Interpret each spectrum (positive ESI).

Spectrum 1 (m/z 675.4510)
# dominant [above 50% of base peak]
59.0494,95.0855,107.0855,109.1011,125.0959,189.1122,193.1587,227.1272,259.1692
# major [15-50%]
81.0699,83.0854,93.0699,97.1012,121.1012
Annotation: By mass alone: 109.1011 C8H13+, 107.0855 C8H11+, 97.1012 C7H13+, 95.0855 C7H11+, 59.0494 C3H7O+. Ranked ion formulas (unconfirmed): C32H67O14+ (96% of fragment height). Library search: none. Retention time: 5.7 min.

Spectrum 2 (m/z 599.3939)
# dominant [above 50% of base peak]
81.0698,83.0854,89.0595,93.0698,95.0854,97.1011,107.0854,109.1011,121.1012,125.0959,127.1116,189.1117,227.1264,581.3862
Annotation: By mass alone: 127.1116 C8H15O+, 121.1012 C9H13+, 109.1011 C8H13+, 107.0854 C8H11+, 95.0854 C7H11+. No confident formula. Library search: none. Retention time: 6.7 min.

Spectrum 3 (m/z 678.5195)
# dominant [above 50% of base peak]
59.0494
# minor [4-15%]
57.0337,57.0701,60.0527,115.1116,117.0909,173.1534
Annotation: By mass alone: 173.1534 C10H21O2+, 117.0909 C6H13O2+, 115.1116 C7H15O+, 59.0494 C3H7O+, 57.0701 C4H9+. No confident formula. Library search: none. Retention time: 10.1 min.

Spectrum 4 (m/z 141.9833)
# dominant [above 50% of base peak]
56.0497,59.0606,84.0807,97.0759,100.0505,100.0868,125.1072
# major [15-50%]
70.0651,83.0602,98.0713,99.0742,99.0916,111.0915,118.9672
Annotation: No confident formula. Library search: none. Retention time: 11.2 min.

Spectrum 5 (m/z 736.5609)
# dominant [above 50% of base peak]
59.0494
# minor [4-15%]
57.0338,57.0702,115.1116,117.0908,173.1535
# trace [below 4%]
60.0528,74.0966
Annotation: By mass alone: 173.1535 C10H21O2+, 117.0908 C6H13O2+, 115.1116 C7H15O+, 59.0494 C3H7O+, 57.0702 C4H9+. Ranked ion formulas (unconfirmed): C43H79NO6P+ (92% of fragment height); C41H80NNaO6P+ (92% of fragment height). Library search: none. Retention time: 10.6 min.

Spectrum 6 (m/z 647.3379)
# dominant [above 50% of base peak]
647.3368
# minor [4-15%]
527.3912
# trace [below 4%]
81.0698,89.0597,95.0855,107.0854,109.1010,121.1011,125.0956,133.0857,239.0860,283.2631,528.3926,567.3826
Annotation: Neutral losses: SO3 to 567.3826. By mass alone: 109.1010 C8H13+, 107.0854 C8H11+, 95.0855 C7H11+, 89.0597 C4H9O2+, 81.0698 C6H9+. No confident formula. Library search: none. Retention time: 7.7 min.

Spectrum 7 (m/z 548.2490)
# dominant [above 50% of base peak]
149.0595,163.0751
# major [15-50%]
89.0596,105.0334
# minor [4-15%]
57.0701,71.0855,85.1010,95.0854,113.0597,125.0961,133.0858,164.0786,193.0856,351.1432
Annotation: C28H38NO10+; most likely C28H34O10 as [M+NH4]+. No structure assigned. Class: Benzene and substituted derivatives. This scan alone may not settle the call. (p = 0.90). Retention time: 6.8 min.

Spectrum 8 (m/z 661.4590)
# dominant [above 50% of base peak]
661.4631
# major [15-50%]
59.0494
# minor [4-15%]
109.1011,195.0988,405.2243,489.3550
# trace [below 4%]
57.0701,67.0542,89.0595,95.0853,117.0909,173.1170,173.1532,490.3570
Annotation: By mass alone: 117.0909 C6H13O2+, 109.1011 C8H13+, 95.0853 C7H11+, 59.0494 C3H7O+, 57.0701 C4H9+. No confident formula. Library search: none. Retention time: 9.9 min.

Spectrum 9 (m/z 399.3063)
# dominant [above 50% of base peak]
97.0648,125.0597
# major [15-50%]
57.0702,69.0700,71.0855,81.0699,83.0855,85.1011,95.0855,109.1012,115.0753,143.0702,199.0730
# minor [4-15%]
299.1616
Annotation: By mass alone: 143.0702 C7H11O3+, 125.0597 C7H9O2+, 97.0648 C6H9O+, 69.0700 C5H9+, 57.0702 C4H9+. No confident formula. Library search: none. Retention time: 8.5 min.

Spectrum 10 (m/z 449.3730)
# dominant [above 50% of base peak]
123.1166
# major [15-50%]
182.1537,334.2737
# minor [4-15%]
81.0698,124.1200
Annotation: [M+H]+ of C27H48N2O3; a weak lead is CCCCCCCCCCCCC1CC(=O)N(C2CC(C)(C)N(C(C)=O)C(C)(C)C2)C1=O or something close to it. Class: Pyrrolidines. (p = 0.52). Retention time: 8.6 min.
Structure candidates for C27H48N2O3 [M+H]+, most likely first: CCCCCCCCCCCCC1CC(=O)N(C2CC(C)(C)N(C(C)=O)C(C)(C)C2)C1=O, p=0.52 | CCCCCCCCCCCCC1CC(=O)N(C2CCC(C)(C)N(C(C)=O)C2(C)C)C1=O, p=0.06 | CCCCCCCCCC(CC)c1cc(O)n(C2CC(C)(C)N(C(C)=O)C(C)(C)C2)c1O, p=0.03 | other, p=0.39

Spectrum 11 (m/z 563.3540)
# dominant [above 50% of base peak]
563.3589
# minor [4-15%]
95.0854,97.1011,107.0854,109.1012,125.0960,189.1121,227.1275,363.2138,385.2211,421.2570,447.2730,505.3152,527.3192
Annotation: By mass alone: 109.1012 C8H13+, 107.0854 C8H11+, 97.1011 C7H13+, 95.0854 C7H11+. Ranked ion formulas (unconfirmed): C27H51N2O10+ (86% of fragment height). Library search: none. Retention time: 5.8 min.

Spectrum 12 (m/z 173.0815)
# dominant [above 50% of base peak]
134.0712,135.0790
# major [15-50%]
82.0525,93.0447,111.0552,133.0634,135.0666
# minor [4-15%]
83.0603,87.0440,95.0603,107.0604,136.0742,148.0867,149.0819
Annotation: C9H9N4+; most likely C9H8N4 as [M+H]+. No structure assigned. This scan alone may not settle the call. (p = 0.70). Retention time: 10.2 min.

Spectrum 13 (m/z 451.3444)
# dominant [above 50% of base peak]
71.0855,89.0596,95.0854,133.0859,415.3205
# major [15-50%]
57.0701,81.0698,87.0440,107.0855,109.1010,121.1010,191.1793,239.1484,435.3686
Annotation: By mass alone: 133.0859 C6H13O3+, 95.0854 C7H11+, 89.0596 C4H9O2+, 71.0855 C5H11+, 57.0701 C4H9+. No confident formula. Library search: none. Retention time: 7.7 min.

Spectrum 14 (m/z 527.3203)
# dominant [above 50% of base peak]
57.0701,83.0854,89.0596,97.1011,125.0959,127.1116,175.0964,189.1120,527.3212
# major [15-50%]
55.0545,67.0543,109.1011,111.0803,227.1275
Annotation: Best ion formula, uncertain: C28H47O9+. Another ion of the same compound would help confirm this. (p = 0.77). Retention time: 6.8 min.

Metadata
Source given for the study: built environment
Instrument: Q Exactive
Study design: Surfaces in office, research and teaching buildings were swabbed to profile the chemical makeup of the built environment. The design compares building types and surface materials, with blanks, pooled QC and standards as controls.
Sample: extract: 50% ethanol; setting: teaching building; surface location: buildingMap; method: C18 positive ESI Q Exactive Plus; material: plastic surface swab
Dataset: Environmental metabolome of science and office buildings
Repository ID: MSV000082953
